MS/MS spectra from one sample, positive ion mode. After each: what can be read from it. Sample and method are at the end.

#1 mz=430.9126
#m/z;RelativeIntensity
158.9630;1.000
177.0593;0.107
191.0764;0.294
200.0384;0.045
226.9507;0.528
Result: Likely salt cluster ion: C6O6F9Na4+. Estimated probability 0.95. Retention time: 54 s.

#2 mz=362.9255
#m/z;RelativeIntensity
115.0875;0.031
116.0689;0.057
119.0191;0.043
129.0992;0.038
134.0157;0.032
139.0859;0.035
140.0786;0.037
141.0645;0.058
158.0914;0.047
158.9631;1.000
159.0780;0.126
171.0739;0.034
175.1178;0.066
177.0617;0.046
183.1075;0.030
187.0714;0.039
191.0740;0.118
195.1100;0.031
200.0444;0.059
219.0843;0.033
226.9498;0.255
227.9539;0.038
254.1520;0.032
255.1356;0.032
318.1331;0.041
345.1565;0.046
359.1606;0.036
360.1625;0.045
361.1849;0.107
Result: Likely salt cluster ion: C5HO6F6Na4+. A better scan would help confirm this. Estimated probability 0.94. Retention time: 56 s.

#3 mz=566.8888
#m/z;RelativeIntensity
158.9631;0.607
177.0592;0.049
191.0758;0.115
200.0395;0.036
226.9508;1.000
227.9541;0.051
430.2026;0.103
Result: Likely inorganic or metal-containing ion. A better scan would help confirm this. Estimated probability 0.70. Retention time: 57 s.

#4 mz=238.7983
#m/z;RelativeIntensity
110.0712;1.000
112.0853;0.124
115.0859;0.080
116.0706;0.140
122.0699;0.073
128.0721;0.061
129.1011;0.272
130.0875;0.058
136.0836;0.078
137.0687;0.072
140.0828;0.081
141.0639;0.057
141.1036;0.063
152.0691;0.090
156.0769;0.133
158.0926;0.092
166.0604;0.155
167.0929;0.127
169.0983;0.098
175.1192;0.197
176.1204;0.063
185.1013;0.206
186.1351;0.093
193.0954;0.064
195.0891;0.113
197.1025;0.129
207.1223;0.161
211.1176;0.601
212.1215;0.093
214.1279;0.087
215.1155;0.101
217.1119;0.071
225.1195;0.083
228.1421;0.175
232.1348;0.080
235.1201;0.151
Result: Formula: undetermined. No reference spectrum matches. Retention time: 58 s.

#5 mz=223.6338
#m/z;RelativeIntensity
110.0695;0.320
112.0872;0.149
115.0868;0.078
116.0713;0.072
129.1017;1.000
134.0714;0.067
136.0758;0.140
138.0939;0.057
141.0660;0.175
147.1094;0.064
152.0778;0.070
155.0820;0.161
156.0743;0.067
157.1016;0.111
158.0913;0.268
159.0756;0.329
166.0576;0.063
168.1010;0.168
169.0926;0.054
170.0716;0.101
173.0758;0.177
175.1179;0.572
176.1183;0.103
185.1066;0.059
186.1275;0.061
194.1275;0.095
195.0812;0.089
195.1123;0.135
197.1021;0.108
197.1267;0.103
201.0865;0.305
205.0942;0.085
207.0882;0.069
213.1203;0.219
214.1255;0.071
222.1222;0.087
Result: Formula: undetermined. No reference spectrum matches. Retention time: 60 s.

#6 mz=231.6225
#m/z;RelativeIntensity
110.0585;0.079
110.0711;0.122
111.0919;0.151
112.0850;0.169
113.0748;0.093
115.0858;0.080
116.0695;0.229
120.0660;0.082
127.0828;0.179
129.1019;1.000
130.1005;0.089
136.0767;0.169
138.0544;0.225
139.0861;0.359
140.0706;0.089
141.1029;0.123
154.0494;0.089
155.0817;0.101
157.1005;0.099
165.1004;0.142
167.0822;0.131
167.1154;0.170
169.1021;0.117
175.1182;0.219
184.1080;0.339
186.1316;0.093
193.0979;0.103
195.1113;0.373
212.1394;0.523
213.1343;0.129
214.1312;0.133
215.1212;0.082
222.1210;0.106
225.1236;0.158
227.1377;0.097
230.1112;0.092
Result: Formula: undetermined. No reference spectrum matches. Retention time: 62 s.

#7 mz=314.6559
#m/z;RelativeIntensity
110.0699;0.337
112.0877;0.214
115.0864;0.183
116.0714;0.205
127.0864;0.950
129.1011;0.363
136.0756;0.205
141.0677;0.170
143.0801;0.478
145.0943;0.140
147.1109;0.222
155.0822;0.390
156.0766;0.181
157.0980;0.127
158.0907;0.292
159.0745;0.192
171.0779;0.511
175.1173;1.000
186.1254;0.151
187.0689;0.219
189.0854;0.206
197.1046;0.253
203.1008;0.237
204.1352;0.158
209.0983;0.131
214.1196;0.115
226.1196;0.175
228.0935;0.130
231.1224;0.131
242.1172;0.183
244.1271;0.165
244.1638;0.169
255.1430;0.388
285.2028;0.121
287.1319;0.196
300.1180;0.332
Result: Formula: undetermined. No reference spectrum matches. Retention time: 63 s.

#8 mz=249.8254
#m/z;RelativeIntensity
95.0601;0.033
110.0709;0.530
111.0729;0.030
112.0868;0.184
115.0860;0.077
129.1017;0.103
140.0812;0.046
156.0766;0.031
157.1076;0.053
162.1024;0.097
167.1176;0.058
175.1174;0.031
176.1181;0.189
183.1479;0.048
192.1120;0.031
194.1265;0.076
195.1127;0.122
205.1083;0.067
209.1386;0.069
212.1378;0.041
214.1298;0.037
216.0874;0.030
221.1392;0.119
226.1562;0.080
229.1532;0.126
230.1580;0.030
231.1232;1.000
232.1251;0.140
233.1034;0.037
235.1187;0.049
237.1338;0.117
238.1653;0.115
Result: Formula: undetermined. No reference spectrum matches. Retention time: 64 s.

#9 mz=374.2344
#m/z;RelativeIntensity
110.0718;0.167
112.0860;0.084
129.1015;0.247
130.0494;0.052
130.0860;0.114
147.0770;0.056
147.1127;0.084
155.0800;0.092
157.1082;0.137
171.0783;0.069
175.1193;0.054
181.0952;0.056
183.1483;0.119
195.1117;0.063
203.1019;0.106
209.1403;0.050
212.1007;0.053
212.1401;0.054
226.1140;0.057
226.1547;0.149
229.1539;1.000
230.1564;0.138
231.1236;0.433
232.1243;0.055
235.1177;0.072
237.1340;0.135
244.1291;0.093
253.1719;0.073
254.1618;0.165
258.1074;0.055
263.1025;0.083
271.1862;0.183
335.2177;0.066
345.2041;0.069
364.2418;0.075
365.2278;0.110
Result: Small ions: 130.0494 C5H8NO3+, 112.0860 C5H10N3+. Formula: undetermined. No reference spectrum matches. Retention time: 67 s.

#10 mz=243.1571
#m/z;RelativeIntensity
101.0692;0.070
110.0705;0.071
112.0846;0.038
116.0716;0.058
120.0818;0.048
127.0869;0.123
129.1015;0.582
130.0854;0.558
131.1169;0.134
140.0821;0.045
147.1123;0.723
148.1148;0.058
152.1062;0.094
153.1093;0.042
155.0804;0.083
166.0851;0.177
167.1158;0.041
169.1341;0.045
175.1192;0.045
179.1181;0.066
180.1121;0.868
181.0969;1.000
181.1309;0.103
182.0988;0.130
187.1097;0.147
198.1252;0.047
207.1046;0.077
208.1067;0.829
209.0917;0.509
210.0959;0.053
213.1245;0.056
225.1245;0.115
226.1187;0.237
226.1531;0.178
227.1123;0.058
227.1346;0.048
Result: Small ions: 110.0705 C5H8N3+. Formula: undetermined. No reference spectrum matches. Retention time: 69 s.

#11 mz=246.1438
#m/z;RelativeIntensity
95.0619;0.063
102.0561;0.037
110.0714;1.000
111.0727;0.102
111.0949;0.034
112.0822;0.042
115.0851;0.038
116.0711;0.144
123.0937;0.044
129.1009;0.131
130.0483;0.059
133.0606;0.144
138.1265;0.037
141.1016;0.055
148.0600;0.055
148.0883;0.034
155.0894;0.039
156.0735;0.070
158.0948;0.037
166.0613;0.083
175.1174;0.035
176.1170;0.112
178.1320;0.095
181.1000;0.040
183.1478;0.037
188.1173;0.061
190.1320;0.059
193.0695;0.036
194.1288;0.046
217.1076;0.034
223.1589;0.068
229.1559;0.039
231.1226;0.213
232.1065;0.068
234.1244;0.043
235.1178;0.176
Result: Ion C10H20N3O4+, likely [M+H]+ of C10H19N3O4; structure open. A better scan would help confirm this. Estimated probability 0.86. Retention time: 71 s.
Assigned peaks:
110.0714 = C5H8N3+
116.0711 = C5H10NO2+
129.1009 = C6H13N2O+
133.0606 = C4H9N2O3+
141.1016 = C7H13N2O+
148.0600 = C5H10NO4+
166.0613 = C7H8N3O2+

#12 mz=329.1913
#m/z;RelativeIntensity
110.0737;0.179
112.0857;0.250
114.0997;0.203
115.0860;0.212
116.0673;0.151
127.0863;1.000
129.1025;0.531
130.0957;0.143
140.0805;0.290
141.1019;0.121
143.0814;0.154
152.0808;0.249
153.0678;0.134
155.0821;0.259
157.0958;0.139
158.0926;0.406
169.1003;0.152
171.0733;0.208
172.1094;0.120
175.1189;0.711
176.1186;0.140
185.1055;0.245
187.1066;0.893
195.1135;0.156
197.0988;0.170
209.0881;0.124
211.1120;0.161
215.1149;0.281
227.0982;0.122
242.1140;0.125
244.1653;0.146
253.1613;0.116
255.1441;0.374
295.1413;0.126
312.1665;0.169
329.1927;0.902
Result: Small ions: 169.1003 C13H13+, 152.0808 C7H10N3O+, 129.1025 C6H13N2O+, 115.0860 C5H11N2O+, 112.0857 C5H10N3+. Formula: undetermined. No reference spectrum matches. Retention time: 73 s.

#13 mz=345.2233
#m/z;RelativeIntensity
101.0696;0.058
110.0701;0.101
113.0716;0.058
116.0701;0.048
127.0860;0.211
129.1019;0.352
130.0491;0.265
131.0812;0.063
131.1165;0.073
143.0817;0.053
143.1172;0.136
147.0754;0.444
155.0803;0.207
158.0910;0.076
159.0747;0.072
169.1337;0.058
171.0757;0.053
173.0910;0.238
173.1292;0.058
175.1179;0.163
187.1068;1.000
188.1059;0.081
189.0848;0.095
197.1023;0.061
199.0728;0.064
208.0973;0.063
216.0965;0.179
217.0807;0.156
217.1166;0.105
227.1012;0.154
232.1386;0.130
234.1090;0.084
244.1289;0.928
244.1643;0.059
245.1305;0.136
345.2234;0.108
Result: Ion formula probably C14H29N6O4+. Estimated probability 0.63. Retention time: 75 s.
Assigned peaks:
110.0701 = C5H8N3+
113.0716 = C5H9N2O+
116.0701 = C5H10NO2+
127.0860 = C6H11N2O+
129.1019 = C6H13N2O+
130.0491 = C5H8NO3+
131.0812 = C5H11N2O2+
143.0817 = C6H11N2O2+
143.1172 = C7H15N2O+
147.0754 = C5H11N2O3+
155.0803 = C7H11N2O2+
158.0910 = C6H12N3O2+
169.1337 = C9H17N2O+
171.0757 = C7H11N2O3+
173.0910 = C7H13N2O3+
175.1179 = C6H15N4O2+
187.1068 = C8H15N2O3+
197.1023 = C8H13N4O2+
208.0973 = C11H14NO3+
216.0965 = C8H14N3O4+
217.0807 = C6H11N5O4+•
217.1166 = C9H17N2O4+
227.1012 = C10H15N2O4+
232.1386 = C8H18N5O3+
244.1289 = C10H18N3O4+
244.1643 = C11H22N3O3+
345.2234 = C14H29N6O4+ (precursor)

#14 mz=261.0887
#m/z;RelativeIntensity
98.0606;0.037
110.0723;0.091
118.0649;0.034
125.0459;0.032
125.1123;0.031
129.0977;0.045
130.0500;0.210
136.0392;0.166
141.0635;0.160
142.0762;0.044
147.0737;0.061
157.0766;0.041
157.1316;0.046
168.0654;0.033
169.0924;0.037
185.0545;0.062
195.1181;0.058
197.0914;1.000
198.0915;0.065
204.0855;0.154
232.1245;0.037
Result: Ion formula probably C10H17N2O4S+. Estimated probability 0.50. Retention time: 84 s.
Assigned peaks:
130.0500 = C5H8NO3+
136.0392 = C7H6NO2+
185.0545 = C7H9N2O4+
197.0914 = C9H13N2O3+

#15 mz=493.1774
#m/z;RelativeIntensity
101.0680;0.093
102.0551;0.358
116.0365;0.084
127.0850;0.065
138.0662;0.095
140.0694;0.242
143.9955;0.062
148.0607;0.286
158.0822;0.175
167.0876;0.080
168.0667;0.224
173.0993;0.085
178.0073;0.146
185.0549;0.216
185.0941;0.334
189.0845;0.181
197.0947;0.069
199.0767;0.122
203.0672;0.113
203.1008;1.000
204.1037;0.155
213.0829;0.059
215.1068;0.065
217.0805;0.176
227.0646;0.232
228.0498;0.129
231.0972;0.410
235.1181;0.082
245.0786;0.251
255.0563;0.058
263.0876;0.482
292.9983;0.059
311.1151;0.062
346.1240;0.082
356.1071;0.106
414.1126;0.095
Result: Ion C18H29N4O12+, likely [M+H]+ of C18H28N4O12; structure open. Estimated probability 0.87. Retention time: 87 s.
Assigned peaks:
102.0551 = C4H8NO2+
138.0662 = C6H8N3O+
140.0694 = C7H10NO2+
148.0607 = C5H10NO4+
168.0667 = C11H8N2+•
185.0549 = C7H9N2O4+
185.0941 = C11H11N3+•
197.0947 = C14H13O+
203.0672 = C10H9N3O2+•
203.1008 = C8H15N2O4+
213.0829 = C4H13N4O6+
215.1068 = C14H15O2+
217.0805 = C8H13N2O5+
227.0646 = C9H11N2O5+
228.0498 = C9H10NO6+
231.0972 = C9H15N2O5+
255.0563 = C5H11N4O8+
263.0876 = C9H15N2O7+
292.9983 = C6H5N4O10+
346.1240 = C13H20N3O8+
356.1071 = C14H18N3O8+
414.1126 = C16H20N3O10+
Ranked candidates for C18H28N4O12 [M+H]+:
CC(O)C(N)C(=O)NC(CCC(=O)O)C(=O)NC(CC(=O)O)C(=O)NC(CCC(=O)O)C(=O)O (in silico) 12%
other 88%

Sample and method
Species: Staphylococcus aureus
Mass spectrometer: maXis
Study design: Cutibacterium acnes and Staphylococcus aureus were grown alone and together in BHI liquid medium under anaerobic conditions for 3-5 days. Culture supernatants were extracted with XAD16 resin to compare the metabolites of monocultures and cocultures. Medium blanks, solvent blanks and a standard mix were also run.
Setting: anaerobic culture
Medium: BHI liquid medium
Strain: JE2
Material: culture supernatant XAD16 extract
Method: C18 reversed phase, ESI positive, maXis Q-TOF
Treatment: monoculture
Study: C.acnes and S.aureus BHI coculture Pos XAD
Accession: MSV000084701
